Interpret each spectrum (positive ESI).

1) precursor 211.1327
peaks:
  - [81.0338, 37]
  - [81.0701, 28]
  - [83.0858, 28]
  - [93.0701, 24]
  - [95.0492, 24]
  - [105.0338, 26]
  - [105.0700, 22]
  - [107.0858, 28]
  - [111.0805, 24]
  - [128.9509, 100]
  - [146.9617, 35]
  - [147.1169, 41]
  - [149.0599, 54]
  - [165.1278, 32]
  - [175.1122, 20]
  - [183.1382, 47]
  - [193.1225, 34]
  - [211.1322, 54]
Ion formula C12H19O3+; adduct and structure open. (p = 0.99). Retention time: 6.3 min.
Peaks:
211.1322 = precursor
193.1225 = C12H17O2+ (loss of H2O)
183.1382 = C11H19O2+ (loss of CO)
175.1122 = C12H15O+ (loss of 2 H2O)
165.1278 = C11H17O+ (loss of CH2O2)
149.0599 = C9H9O2+ (loss of C3H10O)
147.1169 = C11H15+ (loss of CH2O2 + H2O)
111.0805 = C7H11O+ (loss of C5H8O2)
107.0858 = C8H11+ (loss of C4H8O3)
105.0700 = C8H9+ (loss of C4H10O3)
105.0338 = C7H5O+ (loss of C5H14O2)
95.0492 = C6H7O+ (loss of C6H12O2)
93.0701 = C7H9+ (loss of C5H10O3)
83.0858 = C6H11+ (loss of C6H8O3)
81.0701 = C6H9+ (loss of C6H10O3)
81.0338 = C5H5O+ (loss of C7H14O2)

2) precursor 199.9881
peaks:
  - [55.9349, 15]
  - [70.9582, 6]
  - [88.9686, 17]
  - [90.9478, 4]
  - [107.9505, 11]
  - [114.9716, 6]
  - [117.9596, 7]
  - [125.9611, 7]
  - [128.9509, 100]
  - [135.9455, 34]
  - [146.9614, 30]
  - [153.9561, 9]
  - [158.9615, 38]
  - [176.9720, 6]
Reads as inorganic or metal-containing ion. (p = 0.80). Retention time: 6.2 min.

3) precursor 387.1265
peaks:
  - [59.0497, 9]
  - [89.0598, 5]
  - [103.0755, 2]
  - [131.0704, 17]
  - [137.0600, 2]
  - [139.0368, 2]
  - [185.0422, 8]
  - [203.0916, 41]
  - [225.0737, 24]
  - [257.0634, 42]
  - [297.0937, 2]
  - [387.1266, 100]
Likely formula C15H24O10 ([M+Na]+, ion C15H24NaO10+). Class: Carboxylic acids and derivatives. (p = 0.73). Retention time: 6.3 min.
Peaks:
387.1266 = precursor
297.0937 = C12H18NaO7+ (loss of C3H6O3)
257.0634 = C9H14NaO7+ (loss of C6H10O3)
225.0737 = C9H14NaO5+ (loss of C6H10O5)
203.0916 = C9H15O5+ (loss of C6H9NaO5)
185.0422 = C6H10NaO5+
139.0368 = C5H8NaO3+
137.0600 = C8H9O2+
131.0704 = C6H11O3+
103.0755 = C5H11O2+
89.0598 = C4H9O2+
59.0497 = C3H7O+
Candidates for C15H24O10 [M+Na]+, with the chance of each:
CC(O)C(=O)OC(C)C(=O)OCCCOC(=O)C(C)OC(=O)C(C)O: 26%
CC(COC(=O)C(C)OC(=O)C(C)O)OC(=O)C(C)OC(=O)C(C)O (in silico): 9%
not listed: 65%

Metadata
Mass spectrometer: Q Exactive
Sample: material: Pickles; method: reverse phase C18, positive ESI, Q Exactive; extract: methanol-water 1:1
Study: Burger ingredients common human diet
Repository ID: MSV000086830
